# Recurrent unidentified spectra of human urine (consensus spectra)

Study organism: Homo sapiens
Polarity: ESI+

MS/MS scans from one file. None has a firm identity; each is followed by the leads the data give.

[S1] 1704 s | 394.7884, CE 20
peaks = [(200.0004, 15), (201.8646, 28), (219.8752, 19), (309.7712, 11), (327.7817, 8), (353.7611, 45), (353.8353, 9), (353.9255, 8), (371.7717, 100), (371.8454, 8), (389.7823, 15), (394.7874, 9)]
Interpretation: Reads as inorganic or metal-containing ion.

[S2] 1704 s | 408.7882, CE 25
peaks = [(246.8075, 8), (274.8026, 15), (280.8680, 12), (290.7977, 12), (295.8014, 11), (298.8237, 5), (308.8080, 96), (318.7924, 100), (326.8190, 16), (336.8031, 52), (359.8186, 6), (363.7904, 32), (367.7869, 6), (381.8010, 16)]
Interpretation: Reads as inorganic or metal-containing ion.

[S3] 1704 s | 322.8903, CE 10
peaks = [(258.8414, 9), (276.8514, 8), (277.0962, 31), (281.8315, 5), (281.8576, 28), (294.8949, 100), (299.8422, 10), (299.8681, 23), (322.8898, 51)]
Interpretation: Reads as inorganic or metal-containing ion.

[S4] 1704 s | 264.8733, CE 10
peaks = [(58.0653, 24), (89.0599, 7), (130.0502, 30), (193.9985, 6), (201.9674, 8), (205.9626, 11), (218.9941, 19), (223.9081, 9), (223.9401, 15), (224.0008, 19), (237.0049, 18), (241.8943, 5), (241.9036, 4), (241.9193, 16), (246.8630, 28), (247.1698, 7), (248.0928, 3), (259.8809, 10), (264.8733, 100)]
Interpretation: Mass differences fit H2O to 246.8630. By mass alone: 58.0653 C3H8N+.

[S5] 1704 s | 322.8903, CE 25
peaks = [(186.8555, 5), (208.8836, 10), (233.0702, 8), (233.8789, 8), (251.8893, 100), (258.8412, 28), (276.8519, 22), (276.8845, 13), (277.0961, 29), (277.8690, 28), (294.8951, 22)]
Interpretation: Reads as inorganic or metal-containing ion.

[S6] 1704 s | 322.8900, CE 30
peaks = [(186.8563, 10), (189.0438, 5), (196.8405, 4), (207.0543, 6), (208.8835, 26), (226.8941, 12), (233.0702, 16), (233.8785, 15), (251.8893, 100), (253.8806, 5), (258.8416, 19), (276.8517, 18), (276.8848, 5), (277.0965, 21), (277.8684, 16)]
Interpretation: Reads as inorganic or metal-containing ion.

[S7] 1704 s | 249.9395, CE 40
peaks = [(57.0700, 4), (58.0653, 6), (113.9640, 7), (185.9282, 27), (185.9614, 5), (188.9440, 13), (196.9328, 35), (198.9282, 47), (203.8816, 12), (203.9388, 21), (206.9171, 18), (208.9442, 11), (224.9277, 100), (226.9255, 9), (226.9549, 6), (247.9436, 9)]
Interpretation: Reads as inorganic or metal-containing ion.

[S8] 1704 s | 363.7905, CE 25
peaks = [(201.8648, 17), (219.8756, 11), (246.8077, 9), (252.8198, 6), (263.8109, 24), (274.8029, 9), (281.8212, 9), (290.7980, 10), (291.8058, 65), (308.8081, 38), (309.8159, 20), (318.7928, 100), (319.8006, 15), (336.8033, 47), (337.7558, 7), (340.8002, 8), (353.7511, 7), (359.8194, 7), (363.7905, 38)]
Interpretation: Reads as inorganic or metal-containing ion.

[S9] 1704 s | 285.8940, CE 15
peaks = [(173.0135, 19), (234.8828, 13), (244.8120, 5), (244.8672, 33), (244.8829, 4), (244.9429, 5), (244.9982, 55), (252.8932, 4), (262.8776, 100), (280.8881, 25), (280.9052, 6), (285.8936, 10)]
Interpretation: Reads as inorganic or metal-containing ion.

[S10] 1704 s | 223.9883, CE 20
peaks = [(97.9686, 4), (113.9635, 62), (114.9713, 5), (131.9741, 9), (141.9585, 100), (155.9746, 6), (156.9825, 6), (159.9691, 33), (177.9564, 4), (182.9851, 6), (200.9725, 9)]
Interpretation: Reads as inorganic or metal-containing ion.

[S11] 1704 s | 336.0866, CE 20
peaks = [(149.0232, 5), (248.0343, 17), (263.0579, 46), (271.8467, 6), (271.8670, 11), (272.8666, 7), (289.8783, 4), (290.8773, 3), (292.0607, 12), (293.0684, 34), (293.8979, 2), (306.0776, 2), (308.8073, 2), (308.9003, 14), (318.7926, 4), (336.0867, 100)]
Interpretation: Tentative formulas, best first: C19H14NO5+ (46% of fragment height). By mass alone: 149.0232 C8H5O3+.

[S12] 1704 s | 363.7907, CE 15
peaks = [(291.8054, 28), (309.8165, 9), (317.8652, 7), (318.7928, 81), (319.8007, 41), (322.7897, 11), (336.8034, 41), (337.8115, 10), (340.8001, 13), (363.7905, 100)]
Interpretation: Reads as inorganic or metal-containing ion.

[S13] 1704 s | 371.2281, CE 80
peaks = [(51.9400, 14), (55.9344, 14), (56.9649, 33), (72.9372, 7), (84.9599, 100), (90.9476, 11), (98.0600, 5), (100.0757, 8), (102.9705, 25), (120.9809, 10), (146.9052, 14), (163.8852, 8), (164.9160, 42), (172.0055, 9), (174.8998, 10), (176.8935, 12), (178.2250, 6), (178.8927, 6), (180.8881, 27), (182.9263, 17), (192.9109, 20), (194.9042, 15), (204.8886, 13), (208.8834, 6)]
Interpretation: Composition C16H35O9+; not identified further. A better scan would help confirm this. Some main peaks are unassigned, so the spectrum may be mixed.

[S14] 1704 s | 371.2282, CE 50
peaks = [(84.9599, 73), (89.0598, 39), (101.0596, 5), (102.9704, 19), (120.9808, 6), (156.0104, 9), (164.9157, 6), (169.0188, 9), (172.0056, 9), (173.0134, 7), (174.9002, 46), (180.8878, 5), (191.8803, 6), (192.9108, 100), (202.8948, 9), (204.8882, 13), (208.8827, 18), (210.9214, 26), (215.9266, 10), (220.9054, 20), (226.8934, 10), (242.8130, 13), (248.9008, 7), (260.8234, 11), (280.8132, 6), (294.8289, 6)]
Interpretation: Composition C16H35O9+; not identified further. A better scan would help confirm this. Some main peaks are unassigned, so the spectrum may be mixed.

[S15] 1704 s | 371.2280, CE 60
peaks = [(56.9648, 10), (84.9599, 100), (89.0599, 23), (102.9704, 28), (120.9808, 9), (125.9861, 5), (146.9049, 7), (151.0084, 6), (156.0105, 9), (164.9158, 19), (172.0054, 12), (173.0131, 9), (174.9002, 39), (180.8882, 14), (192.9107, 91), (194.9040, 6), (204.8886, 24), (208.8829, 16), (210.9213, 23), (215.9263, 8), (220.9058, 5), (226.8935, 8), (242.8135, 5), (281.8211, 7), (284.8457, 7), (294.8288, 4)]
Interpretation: Composition C16H35O9+; not identified further. A better scan would help confirm this. Some main peaks are unassigned, so the spectrum may be mixed.

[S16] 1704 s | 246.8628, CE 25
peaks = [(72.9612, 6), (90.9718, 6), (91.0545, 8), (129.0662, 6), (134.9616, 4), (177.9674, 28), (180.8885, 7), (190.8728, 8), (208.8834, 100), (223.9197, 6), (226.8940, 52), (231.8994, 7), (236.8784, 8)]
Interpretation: Reads as inorganic or metal-containing ion.

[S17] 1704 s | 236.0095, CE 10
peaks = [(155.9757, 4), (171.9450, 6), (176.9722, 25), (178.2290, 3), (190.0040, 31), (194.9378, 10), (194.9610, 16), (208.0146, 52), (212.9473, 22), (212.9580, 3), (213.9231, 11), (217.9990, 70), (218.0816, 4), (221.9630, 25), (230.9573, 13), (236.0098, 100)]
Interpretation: Reads as inorganic or metal-containing ion.

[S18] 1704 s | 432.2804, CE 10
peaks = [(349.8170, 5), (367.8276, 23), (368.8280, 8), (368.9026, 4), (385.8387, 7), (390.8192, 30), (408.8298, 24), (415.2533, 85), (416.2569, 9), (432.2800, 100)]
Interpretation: Tentative composition C18H42NO10+. A better scan would help confirm this.

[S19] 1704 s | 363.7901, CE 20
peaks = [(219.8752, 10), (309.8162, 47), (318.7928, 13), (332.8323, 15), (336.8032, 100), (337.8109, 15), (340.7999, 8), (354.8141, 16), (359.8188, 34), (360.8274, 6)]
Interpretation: Reads as inorganic or metal-containing ion.
